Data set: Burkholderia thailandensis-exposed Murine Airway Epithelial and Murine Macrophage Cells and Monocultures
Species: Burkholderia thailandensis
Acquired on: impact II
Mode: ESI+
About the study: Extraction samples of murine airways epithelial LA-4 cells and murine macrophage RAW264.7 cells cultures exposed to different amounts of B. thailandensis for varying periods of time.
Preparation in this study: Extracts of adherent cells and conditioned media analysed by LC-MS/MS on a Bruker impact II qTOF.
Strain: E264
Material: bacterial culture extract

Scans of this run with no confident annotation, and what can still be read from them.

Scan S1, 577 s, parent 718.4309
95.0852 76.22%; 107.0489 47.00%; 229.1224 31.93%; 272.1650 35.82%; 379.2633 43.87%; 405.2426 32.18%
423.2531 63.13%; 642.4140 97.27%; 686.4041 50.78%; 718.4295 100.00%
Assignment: Neutral losses: CH4O to 686.4041. Ranked ion formulas (unconfirmed): C43H60NO8+, score 0.50. If right, neutral C43H59NO8, [M+H]+. Assuming C43H60NO8+: peaks explained: 686.4041 C42H56NO7+, 642.4140 C41H56NO5+, 423.2531 C27H35O4+, 405.2426 C27H33O3+, 379.2633 C26H35O2+, 272.1650 C17H22NO2+, 229.1224 C15H17O2+, 107.0489 C7H7O+, 95.0852 C7H11+.

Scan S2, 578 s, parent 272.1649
130.0655 4.51% "C9H8N+"; 144.0811 6.98% "C10H10N+"; 173.0833 13.16% "C11H11NO+•"; 184.0761 6.54% "C12H10NO+ (loss of C5H12O)"; 186.0914 3.66% "C12H12NO+ (loss of C5H10O)"; 198.0918 13.07% "C13H12NO+ (loss of C4H10O)"
212.1077 5.87% "C14H14NO+ (loss of C3H8O)"; 224.2375 22.79%; 270.2428 10.30%; 272.1646 100.00% "precursor"
Assignment: Ion formula C17H22NO2+; adduct and structure open. Class: Quinolines and derivatives.

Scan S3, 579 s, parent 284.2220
79.0541 5.08% "C6H7+"; 97.0645 24.01% "C6H9O+"; 125.0598 100.00% "C7H9O2+"; 223.1691 71.00% "C14H23O2+ (loss of C2H7NO)"; 282.1859 15.97%
Assignment: Best ion formula, uncertain: C16H30NO3+.

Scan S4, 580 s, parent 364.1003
256.0760 5.37% "C18H10NO+"; 270.0913 5.45% "C19H12NO+ (loss of C2H6O2S)"; 281.0839 33.67% "C20H11NO+•"; 286.0685 3.42% "C19H12NS+ (loss of C2H6O3)"; 303.0716 5.37% "C19H13NOS+•"; 314.0636 20.28% "C20H12NOS+ (loss of CH6O2)"
318.0944 2.51% "C20H16NOS+ (loss of CH2O2)"; 331.0656 31.64% "C20H13NO2S+•"; 346.0897 22.05% "C21H16NO2S+ (loss of H2O)"; 364.1004 100.00% "precursor"
Assignment: Ion C21H18NO3S+, likely [M+H]+ of C21H17NO3S; structure open.

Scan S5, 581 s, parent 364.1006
256.0761 6.92% "C18H10NO+"; 270.0914 5.01% "C19H12NO+ (loss of C2H6O2S)"; 281.0839 39.40% "C20H11NO+•"; 286.0692 3.93% "C19H12NS+ (loss of C2H6O3)"; 303.0719 5.56% "C19H13NOS+•"; 314.0643 22.42% "C20H12NOS+ (loss of CH6O2)"
317.0846 3.54%; 331.0661 35.03% "C20H13NO2S+•"; 346.0896 22.79% "C21H16NO2S+ (loss of H2O)"; 364.0997 100.00% "precursor"
Assignment: Ion C21H18NO3S+, likely [M+H]+ of C21H17NO3S; structure open.

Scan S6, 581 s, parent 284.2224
81.0697 4.95% "C6H9+"; 97.0645 26.66% "C6H9O+"; 125.0597 100.00% "C7H9O2+"; 184.0758 12.57%; 196.0765 5.69%; 198.0920 3.65%
223.1695 71.53% "C14H23O2+ (loss of C2H7NO)"; 282.1853 22.35%
Assignment: Best ion formula, uncertain: C16H30NO3+.

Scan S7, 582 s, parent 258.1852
130.0649 1.58%; 144.0808 6.35% "C10H10N+"; 173.0836 40.01% "C11H11NO+•"; 174.0878 6.76%; 184.0760 2.79%; 186.0914 7.32% "C12H12NO+ (loss of C5H12)"
198.0917 1.93%; 200.1070 1.17%; 256.1696 15.58%; 258.1853 100.00% "precursor"
Assignment: [M+H]+ of C17H23NO, probably HMHQ, CCCCCCCc1[nH]c2ccccc2c(=O)c1C. Class: Quinolines and derivatives.
Ranked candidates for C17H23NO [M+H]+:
HMHQ, CCCCCCCc1[nH]c2ccccc2c(=O)c1C 0.81
none of these 0.19

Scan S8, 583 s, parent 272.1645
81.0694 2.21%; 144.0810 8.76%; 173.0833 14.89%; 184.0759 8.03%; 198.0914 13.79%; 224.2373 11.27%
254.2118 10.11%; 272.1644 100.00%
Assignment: Low-mass fragments fit 144.0810 C10H10N+, 81.0694 C6H9+.
